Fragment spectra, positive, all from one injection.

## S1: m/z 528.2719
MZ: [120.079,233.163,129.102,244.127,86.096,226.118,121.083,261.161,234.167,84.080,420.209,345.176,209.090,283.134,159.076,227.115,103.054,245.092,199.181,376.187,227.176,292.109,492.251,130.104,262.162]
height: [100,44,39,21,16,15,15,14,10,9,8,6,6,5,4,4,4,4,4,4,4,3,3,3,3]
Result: Low-mass fragments fit 129.102 C6H13N2O+, 86.096 C5H12N+. Often a marker: 86.096 (leucine or isoleucine immonium); isomers are possible. Retention time: 252 s.

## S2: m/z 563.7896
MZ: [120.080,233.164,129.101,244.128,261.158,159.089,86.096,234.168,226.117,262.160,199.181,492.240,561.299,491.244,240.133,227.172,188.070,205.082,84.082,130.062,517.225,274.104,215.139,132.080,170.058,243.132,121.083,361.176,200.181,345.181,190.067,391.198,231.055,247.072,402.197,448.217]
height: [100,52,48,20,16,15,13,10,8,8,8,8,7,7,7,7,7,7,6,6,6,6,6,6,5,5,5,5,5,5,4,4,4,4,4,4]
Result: Low-mass fragments fit 120.080 C8H10N+, 86.096 C5H12N+. Often a marker: 120.080 (phenylalanine immonium); isomers are possible. Retention time: 252 s.

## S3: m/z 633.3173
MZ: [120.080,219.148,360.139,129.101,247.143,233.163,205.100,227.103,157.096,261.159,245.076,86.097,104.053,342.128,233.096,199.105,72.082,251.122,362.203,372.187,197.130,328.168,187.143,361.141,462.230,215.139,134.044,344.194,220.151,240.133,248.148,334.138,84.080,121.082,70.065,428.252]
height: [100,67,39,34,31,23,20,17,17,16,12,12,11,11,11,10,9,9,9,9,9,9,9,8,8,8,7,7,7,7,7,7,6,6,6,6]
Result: Low-mass fragments fit 86.097 C5H12N+, 84.080 C5H10N+, 70.065 C4H8N+. Retention time: 257 s.

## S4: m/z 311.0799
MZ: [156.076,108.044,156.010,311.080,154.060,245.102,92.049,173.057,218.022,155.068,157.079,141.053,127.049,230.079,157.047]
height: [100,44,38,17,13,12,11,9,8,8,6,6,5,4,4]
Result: Likely Sulfadimethoxine, COc1cc(NS(=O)(=O)c2ccc(N)cc2)nc(OC)n1 (C12H14N4O4S, [M+H]+). Likely class: Benzene and substituted derivatives. Retention time: 260 s.
Ranked candidates for C12H14N4O4S [M+H]+: Sulfadimethoxine, COc1cc(NS(=O)(=O)c2ccc(N)cc2)nc(OC)n1: 0.79; sulphamoprine, COc1cc(OC)nc(NS(=O)(=O)c2ccc(N)cc2)n1: 0.09; Sulfadoxine, COc1ncnc(NS(=O)(=O)c2ccc(N)cc2)c1OC: 0.05; something else: 0.07
Assigned peaks: m/z 92.049 C6H6N+; m/z 108.044 C6H6NO+; m/z 127.049 C5H7N2O2+ (loss of C7H8N2O2S); m/z 154.060 C6H8N3O2+ (loss of C6H7NO2S); m/z 156.010 C6H6NO2S+ (loss of C6H9N3O2); m/z 156.076 C6H10N3O2+ (loss of C6H5NO2S); m/z 218.022 C6H8N3O4S+ (loss of C6H7N); m/z 245.102 C12H13N4O2+ (loss of H2O2S); m/z 311.080 C12H15N4O4S+ precursor

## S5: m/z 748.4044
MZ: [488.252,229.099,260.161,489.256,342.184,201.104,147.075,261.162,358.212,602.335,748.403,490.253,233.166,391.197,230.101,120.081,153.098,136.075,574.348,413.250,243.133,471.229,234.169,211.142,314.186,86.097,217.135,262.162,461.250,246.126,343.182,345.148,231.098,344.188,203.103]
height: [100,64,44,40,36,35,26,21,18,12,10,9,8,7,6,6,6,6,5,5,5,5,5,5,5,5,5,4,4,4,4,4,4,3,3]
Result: Low-mass fragments fit 136.075 C8H10NO+, 120.081 C8H10N+. Retention time: 262 s.

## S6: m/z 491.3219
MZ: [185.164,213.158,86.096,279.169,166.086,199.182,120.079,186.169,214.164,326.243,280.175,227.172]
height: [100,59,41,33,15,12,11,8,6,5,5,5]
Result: Tentatively CC(C)CC(N)C(=O)NC(CC(C)C)C(=O)NC(C(=O)NC(Cc1ccccc1)C(=O)O)C(C)C or a related isomer (C26H42N4O5, [M+H]+). Likely class: Polypeptides. Retention time: 265 s.
Assigned peaks: m/z 86.096 C5H12N+; m/z 166.086 C9H12NO2+; m/z 185.164 C10H21N2O+; m/z 279.169 C15H23N2O3+; m/z 326.243 C17H32N3O3+ (loss of C9H11NO2)

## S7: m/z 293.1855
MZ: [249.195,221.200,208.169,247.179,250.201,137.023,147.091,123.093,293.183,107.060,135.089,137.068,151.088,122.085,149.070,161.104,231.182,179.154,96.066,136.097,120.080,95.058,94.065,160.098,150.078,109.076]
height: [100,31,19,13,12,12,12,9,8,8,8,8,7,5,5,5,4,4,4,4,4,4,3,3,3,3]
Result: Likely formula C16H24N2O3 ([M+H]+, ion C16H25N2O3+). Retention time: 272 s.
Assigned peaks: m/z 107.060 C6H7N2+ (loss of C10H18O3); m/z 137.023 C7H5O3+ (loss of C9H20N2); m/z 147.091 C9H11N2+ (loss of C7H14O3); m/z 149.070 C8H9N2O+ (loss of C8H16O2); m/z 179.154 C11H19N2+ (loss of C5H6O3); m/z 208.169 C13H22NO+ (loss of C3H3NO2); m/z 221.200 C14H25N2+ (loss of C2O3); m/z 247.179 C15H23N2O+ (loss of CH2O2); m/z 249.195 C15H25N2O+ (loss of CO2); m/z 293.183 C16H25N2O3+ precursor

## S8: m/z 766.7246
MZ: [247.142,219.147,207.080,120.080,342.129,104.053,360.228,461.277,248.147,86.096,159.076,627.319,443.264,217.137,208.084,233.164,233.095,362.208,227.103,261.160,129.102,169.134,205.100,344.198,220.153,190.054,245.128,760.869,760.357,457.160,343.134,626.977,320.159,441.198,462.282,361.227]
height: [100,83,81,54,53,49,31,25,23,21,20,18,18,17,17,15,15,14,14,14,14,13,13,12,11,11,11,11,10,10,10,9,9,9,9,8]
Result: Low-mass fragments fit 169.134 C9H17N2O+, 159.076 C6H11N2O3+, 129.102 C6H13N2O+, 120.080 C8H10N+, 86.096 C5H12N+. Often a marker: 120.080 (phenylalanine immonium), 86.096 (leucine or isoleucine immonium); isomers are possible. Retention time: 278 s.

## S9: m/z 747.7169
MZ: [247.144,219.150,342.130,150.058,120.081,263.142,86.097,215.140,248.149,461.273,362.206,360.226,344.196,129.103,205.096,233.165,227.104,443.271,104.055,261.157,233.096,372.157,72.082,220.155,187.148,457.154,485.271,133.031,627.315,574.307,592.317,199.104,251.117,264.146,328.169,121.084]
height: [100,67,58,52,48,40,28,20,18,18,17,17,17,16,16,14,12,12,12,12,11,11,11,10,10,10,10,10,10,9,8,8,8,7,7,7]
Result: Low-mass fragments fit 120.081 C8H10N+, 86.097 C5H12N+. Often a marker: 120.081 (phenylalanine immonium), 86.097 (leucine or isoleucine immonium); isomers are possible. Retention time: 280 s.

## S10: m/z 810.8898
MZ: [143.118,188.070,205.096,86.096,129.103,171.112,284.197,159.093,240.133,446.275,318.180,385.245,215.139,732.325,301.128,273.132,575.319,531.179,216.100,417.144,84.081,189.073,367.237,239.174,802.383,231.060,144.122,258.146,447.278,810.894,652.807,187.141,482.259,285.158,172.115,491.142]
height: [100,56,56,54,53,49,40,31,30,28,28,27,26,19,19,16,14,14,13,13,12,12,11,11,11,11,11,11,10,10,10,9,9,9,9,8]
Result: Low-mass fragments fit 143.118 C7H15N2O+, 86.096 C5H12N+, 84.081 C5H10N+. Often a marker: 86.096 (leucine or isoleucine immonium); isomers are possible. Retention time: 282 s.

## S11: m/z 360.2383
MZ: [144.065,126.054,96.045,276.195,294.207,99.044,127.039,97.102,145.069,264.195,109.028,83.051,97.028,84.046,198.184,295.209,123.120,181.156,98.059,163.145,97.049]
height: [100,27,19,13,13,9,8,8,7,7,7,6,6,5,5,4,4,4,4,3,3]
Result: Low-mass fragments fit 144.065 C6H10NO3+, 127.039 C6H7O3+, 109.028 C6H5O2+, 99.044 C5H7O2+. Formula candidates: C18H34NO6+, score 0.48. Retention time: 286 s.

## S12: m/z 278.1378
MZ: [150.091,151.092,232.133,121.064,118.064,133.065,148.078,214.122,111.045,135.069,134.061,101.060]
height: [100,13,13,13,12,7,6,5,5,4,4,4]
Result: Low-mass fragments fit 150.091 C9H12NO+, 121.064 C8H9O+. Formula candidates: C15H20NO4+, score 0.30. Retention time: 290 s.

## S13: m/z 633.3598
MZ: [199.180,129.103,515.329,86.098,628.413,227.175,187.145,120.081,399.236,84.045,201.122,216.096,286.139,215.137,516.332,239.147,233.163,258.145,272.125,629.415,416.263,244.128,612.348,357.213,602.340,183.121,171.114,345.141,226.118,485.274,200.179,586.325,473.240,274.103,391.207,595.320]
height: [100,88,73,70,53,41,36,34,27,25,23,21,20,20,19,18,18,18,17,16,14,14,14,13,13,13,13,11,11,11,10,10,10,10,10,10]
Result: Low-mass fragments fit 129.103 C6H13N2O+, 120.081 C8H10N+. Often a marker: 120.081 (phenylalanine immonium); isomers are possible. Retention time: 291 s.

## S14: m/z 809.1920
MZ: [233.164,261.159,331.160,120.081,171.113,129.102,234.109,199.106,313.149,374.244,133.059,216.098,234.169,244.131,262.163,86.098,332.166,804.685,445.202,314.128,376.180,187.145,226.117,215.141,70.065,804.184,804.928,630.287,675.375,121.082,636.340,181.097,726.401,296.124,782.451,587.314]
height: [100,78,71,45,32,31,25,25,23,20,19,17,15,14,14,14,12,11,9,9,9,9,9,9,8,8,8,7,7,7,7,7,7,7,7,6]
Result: Low-mass fragments fit 129.102 C6H13N2O+, 120.081 C8H10N+, 70.065 C4H8N+. Often a marker: 120.081 (phenylalanine immonium); isomers are possible. Retention time: 295 s.

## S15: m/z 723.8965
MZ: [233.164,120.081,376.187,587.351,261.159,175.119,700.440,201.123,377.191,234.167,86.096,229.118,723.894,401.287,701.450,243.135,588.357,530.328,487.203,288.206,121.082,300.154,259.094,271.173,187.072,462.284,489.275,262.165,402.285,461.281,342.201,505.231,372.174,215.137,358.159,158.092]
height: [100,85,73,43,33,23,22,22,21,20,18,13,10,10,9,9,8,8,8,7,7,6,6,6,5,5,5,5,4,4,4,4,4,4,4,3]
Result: Low-mass fragments fit 120.081 C8H10N+, 86.096 C5H12N+. Often a marker: 120.081 (phenylalanine immonium), 86.096 (leucine or isoleucine immonium); isomers are possible. Retention time: 295 s.

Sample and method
Source given for the study: food metagenome
Acquired on: maXis
Method: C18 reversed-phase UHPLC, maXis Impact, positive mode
Material: turkey
Extract: ethanol
Study: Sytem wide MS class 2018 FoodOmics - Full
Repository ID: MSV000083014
